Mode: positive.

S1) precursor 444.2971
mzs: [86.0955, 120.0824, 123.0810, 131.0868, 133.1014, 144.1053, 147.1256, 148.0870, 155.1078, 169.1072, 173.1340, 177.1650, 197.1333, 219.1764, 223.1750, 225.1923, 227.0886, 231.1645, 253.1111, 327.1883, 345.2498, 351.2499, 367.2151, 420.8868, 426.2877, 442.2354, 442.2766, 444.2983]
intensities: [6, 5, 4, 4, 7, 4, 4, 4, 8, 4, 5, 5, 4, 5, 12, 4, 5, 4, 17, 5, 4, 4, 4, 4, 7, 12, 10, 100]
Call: Precursor loses H2O to 426.2877. Low-mass fragments fit 147.1256 C5H15N4O+, 86.0955 C5H12N+. Commonly read as 86.0955 (leucine or isoleucine immonium), though other structures fit. No formula scored well. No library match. Observed at 248 s.

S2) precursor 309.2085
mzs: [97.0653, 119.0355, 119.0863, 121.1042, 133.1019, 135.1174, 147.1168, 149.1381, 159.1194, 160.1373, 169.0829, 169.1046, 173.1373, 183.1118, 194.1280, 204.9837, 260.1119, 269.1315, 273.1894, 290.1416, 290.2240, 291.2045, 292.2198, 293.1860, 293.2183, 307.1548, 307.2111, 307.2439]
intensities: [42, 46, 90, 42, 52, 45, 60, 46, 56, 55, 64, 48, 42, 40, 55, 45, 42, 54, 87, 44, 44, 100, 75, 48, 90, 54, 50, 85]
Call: Ion formula probably C18H29O4+. This scan alone may not settle the call. Some main peaks are unassigned, so the spectrum may be mixed. Observed at 240 s.

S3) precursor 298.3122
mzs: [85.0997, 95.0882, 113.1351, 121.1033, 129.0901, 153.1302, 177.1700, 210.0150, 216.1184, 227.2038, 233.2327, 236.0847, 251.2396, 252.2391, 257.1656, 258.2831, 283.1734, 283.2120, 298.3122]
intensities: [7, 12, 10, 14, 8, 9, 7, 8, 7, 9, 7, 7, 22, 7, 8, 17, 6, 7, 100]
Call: Ion formula probably C19H40NO+. This scan alone may not settle the call. Observed at 723 s.

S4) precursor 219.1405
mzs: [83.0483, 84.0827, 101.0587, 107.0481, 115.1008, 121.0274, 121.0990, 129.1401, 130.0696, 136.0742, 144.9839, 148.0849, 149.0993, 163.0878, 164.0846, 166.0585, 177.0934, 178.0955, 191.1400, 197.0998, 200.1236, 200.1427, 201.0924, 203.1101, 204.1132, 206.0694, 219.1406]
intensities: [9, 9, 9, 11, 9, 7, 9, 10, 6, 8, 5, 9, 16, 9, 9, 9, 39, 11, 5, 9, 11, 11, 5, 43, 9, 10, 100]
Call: Precursor loses C3H6 to 177.0934. Low-mass fragments fit 129.1401 C7H17N2+, 84.0827 C5H10N+. Commonly read as 84.0827 (lysine or pipecolate immonium), though other structures fit. No formula scored well. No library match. Observed at 196 s.

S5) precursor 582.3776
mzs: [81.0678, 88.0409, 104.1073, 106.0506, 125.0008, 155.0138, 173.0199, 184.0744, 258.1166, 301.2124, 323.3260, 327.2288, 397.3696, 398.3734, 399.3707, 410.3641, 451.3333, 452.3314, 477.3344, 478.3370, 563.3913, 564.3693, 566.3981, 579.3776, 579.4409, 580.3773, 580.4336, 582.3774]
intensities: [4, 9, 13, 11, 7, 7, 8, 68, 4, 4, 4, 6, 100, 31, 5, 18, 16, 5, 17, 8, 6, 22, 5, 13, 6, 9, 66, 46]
ann: [null, "C3H6NO2+", "C5H14NO+", "C3H8NO3+", "C2H6O4P+", null, "C3H10O6P+", "C5H15NO4P+", "C15H16NO3+", null, null, "C15H36O5P+", "C25H49O3+", null, null, "C25H48NO3+", null, "C26H47NO3P+", "C25H50O6P+", null, null, "C28H55NO8P+ (loss of H2O)", null, null, null, null, null, "precursor"]
Call: Tentatively the lipid LPS 22:0 (C28H56NO9P, [M+H]+). Observed at 625 s.

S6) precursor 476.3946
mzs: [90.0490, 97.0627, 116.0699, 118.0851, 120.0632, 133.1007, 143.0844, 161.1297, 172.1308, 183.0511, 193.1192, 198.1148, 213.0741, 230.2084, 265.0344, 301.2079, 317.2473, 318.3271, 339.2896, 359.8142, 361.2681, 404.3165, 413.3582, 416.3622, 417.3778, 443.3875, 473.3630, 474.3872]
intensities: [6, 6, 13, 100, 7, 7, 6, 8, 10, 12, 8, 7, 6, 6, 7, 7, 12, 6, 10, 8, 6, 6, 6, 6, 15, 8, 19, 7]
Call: Low-mass fragments fit 118.0851 C5H12NO2+, 116.0699 C5H10NO2+. No formula scored well. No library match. Observed at 639 s.

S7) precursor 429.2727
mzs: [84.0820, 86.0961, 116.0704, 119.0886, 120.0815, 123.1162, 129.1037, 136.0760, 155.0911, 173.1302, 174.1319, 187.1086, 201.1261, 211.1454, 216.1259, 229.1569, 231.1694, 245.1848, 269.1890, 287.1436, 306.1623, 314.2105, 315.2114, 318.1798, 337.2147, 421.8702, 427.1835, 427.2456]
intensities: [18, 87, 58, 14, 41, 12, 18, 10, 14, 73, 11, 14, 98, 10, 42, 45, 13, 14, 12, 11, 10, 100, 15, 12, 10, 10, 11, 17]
ann: ["C5H10N+", "C5H12N+", "C5H10NO2+", null, "C8H10N+", "C9H15+", "C6H13N2O+", "C8H10NO+", null, "C8H17N2O2+", null, "C8H15N2O3+", "C9H17N2O3+", "C11H19N2O2+", "C10H18NO4+", "C11H21N2O3+", "C11H23N2O3+", "C12H25N2O3+", null, null, null, "C15H28N3O4+", null, null, "C18H29N2O4+ (loss of C2H8N2O2)", null, null, null]
Call: Ion formula probably C20H37N4O6+. Observed at 183 s.

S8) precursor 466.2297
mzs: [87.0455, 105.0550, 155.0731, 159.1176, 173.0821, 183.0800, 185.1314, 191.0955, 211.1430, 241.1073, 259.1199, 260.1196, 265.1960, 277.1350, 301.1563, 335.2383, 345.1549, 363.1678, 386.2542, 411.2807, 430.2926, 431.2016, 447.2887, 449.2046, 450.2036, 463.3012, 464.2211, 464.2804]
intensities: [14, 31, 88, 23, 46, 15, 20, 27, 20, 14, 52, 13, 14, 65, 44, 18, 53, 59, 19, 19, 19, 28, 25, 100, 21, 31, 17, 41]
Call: Precursor loses NH3 to 449.2046. Low-mass fragments fit 105.0550 C4H9O3+, 87.0455 C4H7O2+. Formula candidates: C24H33N3NaO5+ 0.10. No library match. Observed at 279 s.

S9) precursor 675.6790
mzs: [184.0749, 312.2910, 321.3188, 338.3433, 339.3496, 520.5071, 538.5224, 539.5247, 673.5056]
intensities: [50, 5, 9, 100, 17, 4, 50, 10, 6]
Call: Possibly a dimer of the ion at 338.3433. Formula candidates: C44H87N2O2+ 0.60. Top candidate: [M+H]+ of C44H86N2O2. If C44H87N2O2+: peaks explained: 520.5071 C34H66NO2+, 338.3433 C22H44NO+, 321.3188 C22H41O+, 312.2910 C19H38NO2+. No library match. Observed at 691 s.

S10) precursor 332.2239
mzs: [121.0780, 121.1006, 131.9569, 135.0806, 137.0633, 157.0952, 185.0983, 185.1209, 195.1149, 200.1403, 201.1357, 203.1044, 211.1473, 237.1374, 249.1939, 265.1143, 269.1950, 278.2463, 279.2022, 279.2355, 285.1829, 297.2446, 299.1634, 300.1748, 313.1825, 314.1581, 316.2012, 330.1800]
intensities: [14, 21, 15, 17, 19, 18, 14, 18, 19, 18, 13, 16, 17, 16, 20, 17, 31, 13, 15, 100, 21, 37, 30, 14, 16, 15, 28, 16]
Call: Ion formula probably C20H30NO3+. Another ion of the same compound would help confirm this. Some main peaks are unassigned, so the spectrum may be mixed. Observed at 309 s.

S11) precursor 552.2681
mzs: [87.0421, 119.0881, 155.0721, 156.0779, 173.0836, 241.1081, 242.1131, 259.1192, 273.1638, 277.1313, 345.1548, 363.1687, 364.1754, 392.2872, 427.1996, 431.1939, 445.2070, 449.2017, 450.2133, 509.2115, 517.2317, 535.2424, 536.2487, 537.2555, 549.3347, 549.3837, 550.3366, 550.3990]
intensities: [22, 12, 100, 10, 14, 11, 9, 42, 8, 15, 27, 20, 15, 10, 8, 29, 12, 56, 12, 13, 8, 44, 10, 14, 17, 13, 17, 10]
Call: Precursor loses NH3 to 535.2424. No formula scored well. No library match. Observed at 315 s.

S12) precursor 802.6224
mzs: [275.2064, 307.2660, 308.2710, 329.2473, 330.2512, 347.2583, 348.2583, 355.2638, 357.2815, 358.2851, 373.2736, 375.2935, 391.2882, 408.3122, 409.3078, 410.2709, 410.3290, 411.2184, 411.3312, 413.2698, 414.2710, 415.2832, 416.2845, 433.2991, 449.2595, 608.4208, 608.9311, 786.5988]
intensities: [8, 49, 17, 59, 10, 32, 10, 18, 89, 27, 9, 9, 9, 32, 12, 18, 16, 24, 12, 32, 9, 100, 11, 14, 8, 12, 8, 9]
ann: [null, "C20H35O2+", null, "C22H33O2+", null, "C22H35O3+", "C21H34NO3+", "C24H35O2+", "C24H37O2+", null, "C24H37O3+", "C24H39O3+", "C24H39O4+", "C24H42NO4+", "C28H41O2+", "C26H36NO3+", "C24H44NO4+", "C25H31O5+", "C28H43O2+", "C26H37O4+", null, "C26H39O4+", null, "C26H41O5+", "C25H37O7+", "C34H58NO8+", null, "C47H80NO8+ (loss of CH4)"]
Call: Ion formula probably C48H84NO8+. Another ion of the same compound would help confirm this. Observed at 415 s.

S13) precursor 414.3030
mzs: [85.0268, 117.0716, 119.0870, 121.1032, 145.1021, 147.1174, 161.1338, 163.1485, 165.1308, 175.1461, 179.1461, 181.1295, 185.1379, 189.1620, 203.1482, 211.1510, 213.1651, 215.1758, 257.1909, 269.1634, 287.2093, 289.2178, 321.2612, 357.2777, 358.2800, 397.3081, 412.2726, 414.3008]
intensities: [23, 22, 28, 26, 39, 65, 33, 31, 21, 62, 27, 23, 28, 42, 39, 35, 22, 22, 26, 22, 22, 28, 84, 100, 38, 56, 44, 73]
ann: [null, "C9H9+", "C9H11+", "C9H13+", "C11H13+", "C11H15+", "C12H17+", "C12H19+", null, null, "C12H19O+", null, null, null, null, "C16H19+", "C16H21+", null, "C18H25O+", null, null, "C19H29O2+", "C24H33+ (loss of C2H7NO3)", "C24H37O2+ (loss of C2H3NO)", null, null, null, "precursor"]
Call: Ion formula probably C26H40NO3+. Another ion of the same compound would help confirm this. Observed at 356 s.

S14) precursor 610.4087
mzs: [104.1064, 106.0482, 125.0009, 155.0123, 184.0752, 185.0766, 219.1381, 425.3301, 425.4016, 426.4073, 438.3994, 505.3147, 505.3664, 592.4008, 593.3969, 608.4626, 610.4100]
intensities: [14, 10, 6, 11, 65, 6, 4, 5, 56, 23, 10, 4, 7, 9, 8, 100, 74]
ann: ["C5H14NO+", null, "C2H6O4P+", null, null, null, "C14H19O2+", "C25H45O5+", "C27H53O3+", null, "C27H52NO3+", null, "C27H54O6P+", "C30H59NO8P+ (loss of H2O)", null, null, "precursor"]
Call: Ion formula C30H61NO9P+; adduct and structure open. Class: Glycerophospholipids. Observed at 693 s.

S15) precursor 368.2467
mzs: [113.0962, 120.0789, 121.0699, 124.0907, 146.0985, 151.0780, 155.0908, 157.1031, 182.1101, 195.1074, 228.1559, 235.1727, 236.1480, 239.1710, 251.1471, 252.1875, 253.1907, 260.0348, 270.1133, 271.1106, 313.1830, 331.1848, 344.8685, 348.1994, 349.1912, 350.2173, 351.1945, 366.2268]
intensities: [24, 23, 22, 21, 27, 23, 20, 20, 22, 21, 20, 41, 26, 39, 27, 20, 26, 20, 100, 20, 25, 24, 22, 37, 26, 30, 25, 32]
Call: No formula scored well. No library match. Observed at 233 s.

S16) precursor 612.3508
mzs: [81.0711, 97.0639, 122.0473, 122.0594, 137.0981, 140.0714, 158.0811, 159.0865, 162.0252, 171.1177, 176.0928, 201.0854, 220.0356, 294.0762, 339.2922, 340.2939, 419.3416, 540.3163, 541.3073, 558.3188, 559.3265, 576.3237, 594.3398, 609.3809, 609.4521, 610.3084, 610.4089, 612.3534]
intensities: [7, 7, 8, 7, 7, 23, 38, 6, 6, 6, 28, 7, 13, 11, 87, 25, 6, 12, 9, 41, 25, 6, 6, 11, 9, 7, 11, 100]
ann: ["C6H9+", "C6H9O+", "C3H8NO4+", "C7H8NO+", "C9H13O+", "C7H10NO2+", "C7H12NO3+", null, null, "C13H15+", "C7H14NO4+", null, null, null, "C21H39O3+", null, null, null, null, "C28H49NO8P+ (loss of 3 H2O)", "C25H52O11P+ (loss of C3H3N)", null, "C28H53NO10P+ (loss of H2O)", null, null, null, null, "precursor"]
Call: Ion formula probably C28H55NO11P+. Observed at 459 s.

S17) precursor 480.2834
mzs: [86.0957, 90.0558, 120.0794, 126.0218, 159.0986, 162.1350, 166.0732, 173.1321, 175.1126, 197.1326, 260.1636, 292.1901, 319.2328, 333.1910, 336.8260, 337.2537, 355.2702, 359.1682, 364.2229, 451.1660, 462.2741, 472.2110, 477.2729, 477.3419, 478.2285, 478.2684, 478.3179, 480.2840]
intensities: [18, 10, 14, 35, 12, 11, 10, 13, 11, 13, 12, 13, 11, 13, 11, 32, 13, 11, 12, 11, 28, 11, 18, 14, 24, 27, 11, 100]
ann: ["C5H12N+", "C3H8NO2+", null, "C2H8NO3S+", null, null, "C5H12NO5+", "C13H17+", "C12H15O+", "C15H17+", null, "C17H26NO3+", "C17H35O3S+", "C20H29O2S+", null, "C24H33O+", "C21H39O2S+", null, null, null, "C26H40NO4S+ (loss of H2O)", null, null, null, null, null, null, "precursor"]
Call: Ion formula probably C26H42NO5S+. This scan alone may not settle the call. Observed at 239 s.

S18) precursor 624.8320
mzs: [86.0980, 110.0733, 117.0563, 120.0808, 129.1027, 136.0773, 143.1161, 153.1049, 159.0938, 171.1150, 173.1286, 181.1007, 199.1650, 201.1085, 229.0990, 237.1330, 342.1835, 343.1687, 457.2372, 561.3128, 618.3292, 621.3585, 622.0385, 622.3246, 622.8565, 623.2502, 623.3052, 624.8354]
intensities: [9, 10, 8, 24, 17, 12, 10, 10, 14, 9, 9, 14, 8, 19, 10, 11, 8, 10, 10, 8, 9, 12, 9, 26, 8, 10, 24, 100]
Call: Low-mass fragments fit 153.1049 C8H13N2O+, 86.0980 C5H12N+. Commonly read as 86.0980 (leucine or isoleucine immonium), though other structures fit. No formula scored well. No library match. Observed at 236 s.

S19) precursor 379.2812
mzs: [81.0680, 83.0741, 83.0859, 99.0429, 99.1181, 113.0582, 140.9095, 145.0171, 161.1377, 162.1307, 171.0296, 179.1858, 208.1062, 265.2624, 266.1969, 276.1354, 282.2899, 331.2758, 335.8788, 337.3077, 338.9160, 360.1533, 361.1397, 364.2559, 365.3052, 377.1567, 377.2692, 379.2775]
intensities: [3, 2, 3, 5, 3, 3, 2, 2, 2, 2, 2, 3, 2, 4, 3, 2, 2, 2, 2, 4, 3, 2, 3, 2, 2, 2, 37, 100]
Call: Low-mass fragments fit 99.1181 C7H15+, 83.0859 C6H11+. No formula scored well. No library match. Observed at 677 s.

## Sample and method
Organism: Mus musculus
Instrument: maXis
Preparation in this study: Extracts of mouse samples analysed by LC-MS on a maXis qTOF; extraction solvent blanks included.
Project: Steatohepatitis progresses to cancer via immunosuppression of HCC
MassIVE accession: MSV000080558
